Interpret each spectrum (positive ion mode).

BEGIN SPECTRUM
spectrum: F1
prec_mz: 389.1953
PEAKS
389.195:999 <C22H29O6+ (precursor)>
231.102:342 <C14H15O3+>
149.097:288 <C10H13O+>
149.023:265 <C8H5O3+>
283.170:228 <C19H23O2+>
121.102:225 <C9H13+>
311.164:206 <C20H23O3+ (loss of C2H6O3)>
291.123:201 <C16H19O5+ (loss of C6H10O)>
241.122:155 <C16H17O2+>
227.145:150 <C16H19O+>
163.075:146 <C10H11O2+>
109.067:142
245.152:138 <C16H21O2+>
145.100:135 <C11H13+>
199.151:135
119.084:131 <C9H11+>
203.112:130
301.175:123
93.072:122
181.082:115
149.059:115 <C9H9O2+>
265.158:114 <C19H21O+>
329.171:114 <C20H25O4+ (loss of C2H4O2)>
209.130:114 <C16H17+>
187.114:110 <C13H15O+>
123.081:105 <C8H11O+>
189.092:103 <C12H13O2+>
269.156:101
175.111:99 <C12H15O+>
95.085:98 <C7H11+>
241.155:95
151.074:94 <C9H11O2+>
167.067:92
125.058:90 <C7H9O2+>
255.141:89
135.082:87
END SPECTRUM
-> Likely formula C22H28O6 ([M+H]+, ion C22H29O6+). Observed at 177 s.

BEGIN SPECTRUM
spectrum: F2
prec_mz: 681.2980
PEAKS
621.268:999 <C35H41O10+ (loss of CH4N2O)>
679.271:515
622.271:351
623.276:84
619.250:79 <C35H39O10+ (loss of CH6N2O)>
620.254:18
621.367:15
105.034:14
END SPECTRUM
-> Ion formula probably C36H45N2O11+. This ion alone may not settle the call. Observed at 180 s.

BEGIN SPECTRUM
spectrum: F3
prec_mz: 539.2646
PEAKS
157.122:999 <C9H17O2+>
297.183:827 <C20H25O2+>
99.080:447 <C6H11O+>
523.384:342
215.165:305 <C12H23O3+>
105.034:298 <C7H5O+>
279.175:242 <C20H23O+>
295.167:219 <C20H23O2+>
313.179:186 <C20H25O3+>
117.091:165 <C6H13O2+>
315.191:163
115.078:155
269.191:148 <C19H25O+>
273.206:144 <C15H29O4+>
401.205:130
524.388:129
461.246:117
537.264:94
187.115:88
539.265:84 <C31H39O8+ (precursor)>
298.184:81
309.234:79
356.184:75
419.220:74 <C27H31O4+>
175.129:71
175.109:69
177.130:67
357.204:65 <C22H29O4+>
159.138:65 <C9H19O2+>
225.126:63 <C16H17O+>
267.176:60 <C19H23O+>
281.194:58 <C13H29O6+>
339.188:58
280.178:57
433.216:57 <C24H33O7+>
157.080:56
END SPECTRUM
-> Ion formula probably C31H39O8+. Observed at 181 s.

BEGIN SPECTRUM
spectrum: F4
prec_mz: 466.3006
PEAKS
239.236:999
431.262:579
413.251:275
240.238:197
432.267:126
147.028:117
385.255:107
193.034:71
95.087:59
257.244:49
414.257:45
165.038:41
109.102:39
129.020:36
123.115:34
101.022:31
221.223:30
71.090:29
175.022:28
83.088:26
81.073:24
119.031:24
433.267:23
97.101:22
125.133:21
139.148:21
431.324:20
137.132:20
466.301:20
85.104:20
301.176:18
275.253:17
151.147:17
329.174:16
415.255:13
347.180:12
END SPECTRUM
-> Precursor loses H2O + NH3 to 431.262. Low-mass fragments fit 95.087 C7H11+. Tentative formulas, best first: C22H44NO9+, score 0.37. Observed at 189 s.

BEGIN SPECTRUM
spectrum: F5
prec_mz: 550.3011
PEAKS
433.222:999 <C24H33O7+>
313.178:280 <C20H25O3+>
434.226:271
431.203:216 <C24H31O7+>
473.250:199 <C27H37O7+ (loss of C2H7NO2)>
187.111:195 <C13H15O+>
471.237:194 <C27H35O7+ (loss of C2H9NO2)>
83.051:188 <C5H7O+>
285.182:171 <C19H25O2+>
295.169:161 <C20H23O2+>
373.200:138 <C22H29O5+>
311.162:130 <C20H23O3+>
267.173:124 <C19H23O+>
331.189:102 <C20H27O4+>
329.171:98 <C20H25O4+>
283.168:97 <C19H23O2+>
432.207:94
229.156:93 <C16H21O+>
472.240:74
415.214:74
227.142:71 <C16H19O+>
474.257:66
215.143:65 <C15H19O+>
374.204:65
255.136:62 <C17H19O2+>
291.121:62 <C16H19O5+>
149.095:61 <C10H13O+>
243.135:57 <C16H19O2+>
229.122:57 <C15H17O2+>
277.156:52 <C20H21O+>
314.179:52
257.154:52 <C17H21O2+>
225.126:51 <C16H17O+>
175.109:51
265.158:50 <C19H21O+>
257.190:48 <C18H25O+>
END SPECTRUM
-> Tentatively CC=C(C)C(=O)OC1C(C)=CC23OC2(CC(C)C3OC(C)=O)C(=O)C(C)C(OC(C)=O)C2C(C1O)C2(C)C or a related isomer (C29H40O9, [M+NH4]+). Likely class: Prenol lipids. Observed at 189 s.

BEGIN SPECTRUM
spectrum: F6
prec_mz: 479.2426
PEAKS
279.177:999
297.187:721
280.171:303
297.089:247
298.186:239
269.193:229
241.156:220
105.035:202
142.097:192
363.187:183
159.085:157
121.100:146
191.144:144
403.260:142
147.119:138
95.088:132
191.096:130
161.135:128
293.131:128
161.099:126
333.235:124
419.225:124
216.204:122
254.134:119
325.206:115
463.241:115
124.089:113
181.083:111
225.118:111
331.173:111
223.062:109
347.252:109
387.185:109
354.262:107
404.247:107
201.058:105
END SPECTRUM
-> Composition C29H35O6+; not identified further. A better scan would help confirm this. Observed at 192 s.

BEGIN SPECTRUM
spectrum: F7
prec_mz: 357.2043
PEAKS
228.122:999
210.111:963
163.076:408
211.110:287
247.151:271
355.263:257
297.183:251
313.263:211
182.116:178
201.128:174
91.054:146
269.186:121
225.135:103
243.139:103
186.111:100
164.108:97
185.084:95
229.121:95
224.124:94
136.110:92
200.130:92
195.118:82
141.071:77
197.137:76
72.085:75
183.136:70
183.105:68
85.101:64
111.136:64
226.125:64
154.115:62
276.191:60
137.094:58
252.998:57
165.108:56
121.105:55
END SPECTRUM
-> Precursor loses C2H4O2 to 297.183. Low-mass fragments fit 85.101 C6H13+. Observed at 192 s.

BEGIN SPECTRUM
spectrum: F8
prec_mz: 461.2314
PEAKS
301.178:999 <C19H25O3+>
105.034:738 <C7H5O+>
297.182:624 <C20H25O2+>
311.162:540 <C20H23O3+>
283.166:506 <C19H23O2+>
121.102:419 <C9H13+>
403.214:385
193.121:360 <C12H17O2+>
227.144:358 <C16H19O+>
279.168:299
209.096:294 <C15H13O+>
293.147:266
213.123:264
401.213:261 <C27H29O3+ (loss of C2H4O2)>
199.107:234
284.181:227
255.170:225
280.176:212
141.094:202
420.219:200
312.187:197
95.088:190
143.068:178
99.043:173 <C5H7O2+>
199.154:173
239.176:173
175.088:160
237.119:160
344.232:160
71.088:158
146.113:155
194.173:155
202.170:155
273.152:153
407.310:153
442.256:153
END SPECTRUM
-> Ion formula probably C29H33O5+. This ion alone may not settle the call. Observed at 193 s.

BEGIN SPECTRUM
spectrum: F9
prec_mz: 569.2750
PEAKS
433.221:999 <C24H33O7+>
105.033:440 <C7H5O+>
283.171:355 <C19H23O2+>
329.170:333 <C20H25O4+>
313.179:306 <C20H25O3+>
469.217:296 <C27H33O7+>
285.185:296 <C19H25O2+>
267.170:285
301.176:229 <C19H25O3+>
373.198:218
347.181:211 <C20H27O5+>
311.159:198
495.240:169 <C29H35O7+ (loss of C3H6O2)>
330.176:168
431.206:168 <C24H31O7+>
287.171:165
149.095:156 <C10H13O+>
295.166:155 <C20H23O2+>
493.225:137 <C29H33O7+ (loss of C3H8O2)>
269.155:115 <C18H21O2+>
183.117:108 <C14H15+>
189.089:104 <C12H13O2+>
187.111:103 <C13H15O+>
470.219:102
173.094:101 <C12H13O+>
107.085:99 <C8H11+>
227.143:98 <C16H19O+>
249.158:96
311.185:95 <C17H27O5+>
173.127:93
229.157:92 <C16H21O+>
189.129:90 <C13H17O+>
205.119:90
251.138:90
415.210:89 <C24H31O6+>
225.131:85 <C9H21O6+>
END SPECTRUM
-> Ion formula probably C32H41O9+. Observed at 199 s.

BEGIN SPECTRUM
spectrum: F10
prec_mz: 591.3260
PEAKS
491.208:999
433.222:466
369.164:432 <C17H25N2O7+>
313.175:402 <C15H25N2O5+>
311.165:340 <C20H23O3+>
471.241:321 <C27H35O7+>
293.155:247 <C20H21O2+>
473.250:240
492.209:235
547.261:233 <C28H39N2O9+ (loss of C3H8)>
295.170:219 <C20H23O2+>
83.050:216 <C5H7O+>
329.177:215
265.154:156 <C14H21N2O3+>
283.162:156
472.240:138
548.268:130
197.129:125 <C10H17N2O2+>
354.178:125
203.106:124 <C13H15O2+>
431.203:122
353.166:118
553.235:116
229.156:116
267.169:109 <C14H23N2O3+>
275.146:108 <C13H23O6+>
285.182:100
345.197:98
331.183:93 <C15H27N2O6+>
393.210:93 <C18H33O9+>
119.084:92 <C9H11+>
135.081:90 <C9H11O+>
253.118:89 <C12H17N2O4+>
207.110:88
283.185:85 <C11H27N2O6+>
251.104:84
END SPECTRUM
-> Composition C31H47N2O9+; not identified further. This ion alone may not settle the call. Observed at 200 s.

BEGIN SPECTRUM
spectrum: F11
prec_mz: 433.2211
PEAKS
433.223:999 <C24H33O7+ (precursor)>
285.184:749 <C19H25O2+>
313.184:729
267.174:650 <C19H23O+>
373.200:597 <C22H29O5+ (loss of C2H4O2)>
295.167:369 <C20H23O2+>
149.096:362 <C10H13O+>
187.109:295
331.186:273
137.095:260 <C9H13O+>
189.128:256 <C13H17O+>
173.094:252 <C12H13O+>
173.133:227 <C13H17+>
213.125:210 <C15H17O+>
135.080:206 <C9H11O+>
183.117:204 <C14H15+>
227.143:198 <C16H19O+>
229.156:194 <C16H21O+>
163.078:188
189.094:187
225.130:184
177.090:176 <C11H13O2+>
175.112:175 <C12H15O+>
201.128:172 <C14H17O+>
243.129:164
157.099:158 <C12H13+>
211.109:157 <C15H15O+>
253.157:155 <C18H21O+>
257.188:153 <C18H25O+>
209.135:145
255.139:141 <C17H19O2+>
133.100:140 <C10H13+>
161.096:138 <C11H13O+>
211.149:134 <C16H19+>
215.140:132
227.164:128 <C13H23O3+>
END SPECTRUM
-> Likely formula C24H32O7 ([M+H]+, ion C24H33O7+). Observed at 202 s.

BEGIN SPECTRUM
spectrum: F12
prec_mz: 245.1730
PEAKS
115.039:999 <C5H7O3+>
133.047:426
155.106:171 <C9H15O2+ (loss of C4H10O2)>
116.042:146
111.077:105
141.120:102
156.143:102
71.091:98
221.062:98
115.068:89
153.068:89
202.919:89
99.010:84
226.187:84
127.079:80
227.197:80
172.097:75
228.131:74
122.045:71
135.001:71
126.028:69
171.064:69
186.055:69
187.111:68
73.031:66
223.035:66
228.194:60
END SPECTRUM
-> Likely formula C13H24O4 ([M+H]+, ion C13H25O4+). A better scan would help confirm this. Observed at 204 s.

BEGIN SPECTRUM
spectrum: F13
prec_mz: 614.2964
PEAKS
295.168:999 <C20H23O2+>
297.183:970 <C20H25O2+>
105.035:726 <C7H5O+>
279.172:483 <C20H23O+>
477.225:459 <C29H33O6+>
355.190:430 <C22H27O4+>
267.174:406 <C19H23O+>
537.246:339 <C31H37O8+ (loss of C2H7NO2)>
327.194:266 <C21H27O3+>
313.177:257 <C20H25O3+>
296.169:231
339.193:225 <C22H27O3+>
357.204:220 <C22H29O4+>
495.232:185 <C29H35O7+>
269.188:173 <C19H25O+>
277.159:171 <C20H21O+>
417.210:169 <C20H33O9+>
479.238:168 <C29H35O6+>
249.161:156 <C19H21+>
337.175:151
399.198:143 <C20H31O8+>
478.238:143
298.189:142
493.221:129 <C29H33O7+>
521.250:127 <C31H37O7+ (loss of C2H7NO3)>
449.229:117 <C28H33O5+>
539.261:103 <C31H39O8+ (loss of C2H5NO2)>
268.178:102
415.213:98 <C24H31O6+>
401.205:97
356.192:95
553.242:95 <C31H37O9+ (loss of C2H7NO)>
555.248:95
389.203:87
161.141:86
538.254:86
END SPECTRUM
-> Likely formula C33H40O10 ([M+NH4]+, ion C33H44NO10+). Observed at 206 s.
Ranked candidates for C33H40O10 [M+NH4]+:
- C=C1C(OC(C)=O)CC(=O)C(C)(C)C=CC(C)C(=O)C2(OC(C)=O)CC(C)C(OC(C)=O)C2C1OC(=O)c1ccccc1, p=0.05
- CC(=O)OC1C(C)=CC(=O)C(OC(C)=O)C(C)(C)C=CC(C)C(=O)C2(OC(C)=O)CC(C)C(OC(=O)c3ccccc3)C12, p=0.04
- C=C1CC(OC(C)=O)C(=O)C(C)(C)C=CC(C)C(=O)C2(OC(C)=O)CC(C)C(OC(=O)c3ccccc3)C2C1OC(C)=O, p=0.04
- other, p=0.87

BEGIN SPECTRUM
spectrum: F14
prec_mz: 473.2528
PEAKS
473.253:999 <C27H37O7+ (precursor)>
471.253:893
313.178:373 <C20H25O3+>
267.171:353 <C19H23O+>
83.051:295
229.158:243 <C16H21O+>
295.167:233 <C20H23O2+>
257.192:191 <C18H25O+>
201.127:190 <C14H17O+>
285.185:180 <C19H25O2+>
239.180:159 <C18H23+>
331.187:153 <C20H27O4+>
187.111:143 <C13H15O+>
177.093:134 <C11H13O2+>
109.100:126 <C8H13+>
239.136:124
165.096:122
211.114:120 <C15H15O+>
173.131:115 <C13H17+>
215.142:93 <C15H19O+>
161.133:90 <C12H17+>
159.084:82
268.177:80
277.157:79 <C20H21O+>
229.113:76
471.337:76
121.098:73
213.156:73
151.076:71 <C9H11O2+>
283.171:70 <C19H23O2+>
241.158:68 <C17H21O+>
257.157:68
269.142:68
297.180:64
172.120:61
137.094:59 <C9H13O+>
END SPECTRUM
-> Ion formula probably C27H37O7+. Observed at 207 s.

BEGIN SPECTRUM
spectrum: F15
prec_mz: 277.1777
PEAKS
277.178:999 <C17H25O3+ (precursor)>
235.169:337 <C15H23O2+ (loss of C2H2O)>
221.115:310 <C13H17O3+ (loss of C4H8)>
161.096:107 <C11H13O+>
233.127:103
159.114:89
91.053:55 <C7H7+>
179.104:55 <C11H15O2+ (loss of C6H10O)>
203.104:52 <C13H15O2+ (loss of C4H10O)>
201.130:41
183.113:36
259.164:32
177.089:30 <C11H13O2+>
159.077:29
117.069:28 <C9H9+>
191.089:28
236.172:26
222.118:23
105.070:23 <C8H9+>
165.053:23 <C9H9O3+>
173.133:22 <C13H17+>
221.149:22
218.114:17
119.083:15
178.082:14
199.115:14
155.083:14
131.087:13
143.085:12
235.108:11
167.155:11
142.073:11
88.981:11
199.151:11
217.160:10
104.010:9
END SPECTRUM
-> Likely formula C17H24O3 ([M+H]+, ion C17H25O3+). Observed at 210 s.

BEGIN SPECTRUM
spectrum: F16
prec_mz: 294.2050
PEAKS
161.095:999 <C11H13O+>
203.106:481
277.178:269 <C17H25O3+ (loss of NH3)>
221.117:259 <C13H17O3+ (loss of C4H11N)>
237.110:116
162.098:109
204.109:69
278.184:64
238.139:56
175.111:54 <C12H15O+>
222.120:44
181.048:36
209.118:33
105.072:29
238.115:28
235.168:26
201.125:22
131.086:21
217.158:18
159.116:17
143.083:14
173.134:14
153.053:13
182.081:13
179.104:12
205.115:12
177.086:12
183.115:11
247.176:11
191.104:10
END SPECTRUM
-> Likely formula C17H24O3 ([M+NH4]+, ion C17H28NO3+). Observed at 210 s.

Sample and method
Organism: Euphorbia segetalis
MS platform: Maxis II q-TOF
Preparation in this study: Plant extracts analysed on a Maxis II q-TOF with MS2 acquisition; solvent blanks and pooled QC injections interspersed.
Material: stem
Dataset: Various plant parts
Tags: Euphorbia, LC-MS
